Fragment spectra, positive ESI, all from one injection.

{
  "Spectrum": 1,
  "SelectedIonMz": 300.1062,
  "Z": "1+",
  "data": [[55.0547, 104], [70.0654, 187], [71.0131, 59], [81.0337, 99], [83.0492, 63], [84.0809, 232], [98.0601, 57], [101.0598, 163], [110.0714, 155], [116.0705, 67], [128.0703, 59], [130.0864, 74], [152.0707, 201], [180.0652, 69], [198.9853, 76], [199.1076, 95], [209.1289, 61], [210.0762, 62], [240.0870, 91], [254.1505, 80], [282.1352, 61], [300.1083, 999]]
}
Ranked ion formulas (unconfirmed): C13H18NO7+ 0.50. Small ions: 152.0707 C8H10NO2+, 110.0714 C5H8N3+, 101.0598 C5H9O2+, 84.0809 C5H10N+, 70.0654 C4H8N+. Often a marker: 110.0714 (histidine immonium), 84.0809 (lysine or pipecolate immonium), 70.0654 (proline immonium); isomers are possible. RT 20 s.

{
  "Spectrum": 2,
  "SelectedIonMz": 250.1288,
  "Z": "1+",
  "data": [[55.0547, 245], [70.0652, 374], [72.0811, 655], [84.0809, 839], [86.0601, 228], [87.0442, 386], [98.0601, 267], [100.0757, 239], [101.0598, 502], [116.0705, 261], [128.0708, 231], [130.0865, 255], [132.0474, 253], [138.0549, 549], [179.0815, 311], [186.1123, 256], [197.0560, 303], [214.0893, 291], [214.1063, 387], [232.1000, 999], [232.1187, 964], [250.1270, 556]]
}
Likely formula C10H19NO6 ([M+H]+, ion C10H20NO6+). RT 20 s.

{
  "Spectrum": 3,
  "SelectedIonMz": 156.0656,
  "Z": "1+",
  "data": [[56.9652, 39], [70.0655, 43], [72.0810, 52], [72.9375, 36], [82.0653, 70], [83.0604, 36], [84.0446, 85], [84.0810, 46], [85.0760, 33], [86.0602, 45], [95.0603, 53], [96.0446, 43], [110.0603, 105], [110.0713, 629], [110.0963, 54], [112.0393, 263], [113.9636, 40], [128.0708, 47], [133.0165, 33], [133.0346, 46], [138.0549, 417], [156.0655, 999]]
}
Best ion formula, uncertain: C7H10NO3+. This scan alone may not settle the call. RT 21 s.

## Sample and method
Organism or sample type: Mus musculus
Instrument: Q Exactive
Study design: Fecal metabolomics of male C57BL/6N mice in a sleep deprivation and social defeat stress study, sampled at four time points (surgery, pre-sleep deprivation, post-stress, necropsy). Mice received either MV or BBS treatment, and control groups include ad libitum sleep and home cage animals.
This injection: sleep: sleep deprivation; strain: C57BL/6N; extract: methanol-water (1:1); method: C18 reverse phase, positive mode, Q Exactive; time: pre sleep deprivation; treatment: BBS (control); latitude and longitude as deposited: 42.06 N, 87.67 W; material: stool
Title: ONR Primary - Stool
Keywords: sleep, GNPS, ONR, Stool, Metabolomics
